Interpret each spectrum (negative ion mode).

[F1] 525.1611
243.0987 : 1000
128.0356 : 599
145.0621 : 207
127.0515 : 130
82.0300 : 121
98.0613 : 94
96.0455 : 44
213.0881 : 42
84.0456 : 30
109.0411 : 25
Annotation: Fragments with one fitting formula: 145.0621 C5H9N2O3-, 128.0356 C5H6NO3-, 127.0515 C5H7N2O2-, 98.0613 C5H8NO-, 82.0300 C4H4NO-. No formula scored well. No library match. Collision energy 27.5.

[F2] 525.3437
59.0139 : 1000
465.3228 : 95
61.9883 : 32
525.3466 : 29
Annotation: Best ion formula, uncertain: C29H49O8-. Estimated probability 0.57. Collision energy 27.5.
Annotated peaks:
  59.0139 = C2H3O2-
  465.3228 = C27H45O6- loss of C2H4O2
  525.3466 = C29H49O8- precursor

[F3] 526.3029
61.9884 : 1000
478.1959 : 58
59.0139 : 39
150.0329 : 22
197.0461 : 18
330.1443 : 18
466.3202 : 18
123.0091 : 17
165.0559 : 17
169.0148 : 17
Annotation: Tentative formulas, best first: C27H44NO9-, score 0.78. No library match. Collision energy 27.5.

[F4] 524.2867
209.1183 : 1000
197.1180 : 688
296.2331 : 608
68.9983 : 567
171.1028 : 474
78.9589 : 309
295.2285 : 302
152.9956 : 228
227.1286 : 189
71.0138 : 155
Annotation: Fragments with one fitting formula: 171.1028 C9H15O3-, 71.0138 C3H3O2-. No formula scored well. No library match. Collision energy 27.5.

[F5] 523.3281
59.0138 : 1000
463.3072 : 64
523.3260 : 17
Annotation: Likely formula C29H48O8 ([M-H]-, ion C29H47O8-). Estimated probability 0.85. Collision energy 27.5.
Annotated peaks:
  59.0138 = C2H3O2-
  463.3072 = C27H43O6- loss of C2H4O2
  523.3260 = C29H47O8- precursor

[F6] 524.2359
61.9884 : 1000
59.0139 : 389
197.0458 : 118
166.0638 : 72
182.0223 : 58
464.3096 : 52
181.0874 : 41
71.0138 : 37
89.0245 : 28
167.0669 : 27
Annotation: Tentative formulas, best first: C22H38NO13-, score 0.56. Under C22H38NO13-: fragments: 197.0458 C9H9O5-, 181.0874 C10H13O3-, 59.0139 C2H3O2-. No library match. Collision energy 27.5.

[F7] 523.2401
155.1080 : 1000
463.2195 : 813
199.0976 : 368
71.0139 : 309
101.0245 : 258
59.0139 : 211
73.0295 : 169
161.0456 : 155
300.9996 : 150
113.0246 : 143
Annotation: Likely formula C21H36O11 ([M+CH3COO]-, ion C23H39O13-). Estimated probability 0.86. Collision energy 27.5.
Annotated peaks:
  59.0139 = C2H3O2-
  71.0139 = C3H3O2-
  73.0295 = C3H5O2-
  101.0245 = C4H5O3-
  113.0246 = C5H5O3-
  155.1080 = C9H15O2-
  161.0456 = C6H9O5-
  199.0976 = C10H15O4-
  463.2195 = C21H35O11- loss of C2H4O2

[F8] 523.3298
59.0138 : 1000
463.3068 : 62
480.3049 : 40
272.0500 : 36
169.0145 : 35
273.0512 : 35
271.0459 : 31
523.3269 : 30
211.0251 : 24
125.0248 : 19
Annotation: Likely formula C29H48O8 ([M-H]-, ion C29H47O8-). Estimated probability 0.83. Collision energy 27.5.
Annotated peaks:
  59.0138 = C2H3O2-
  463.3068 = C27H43O6- loss of C2H4O2
  523.3269 = C29H47O8- precursor

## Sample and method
Organism listed for the study: Stachyurus yunnanensis
MS platform: Q Exactive
Title: Reference metabolome of Stachyurus yunnanensis, several tissues, redundant spectra removed
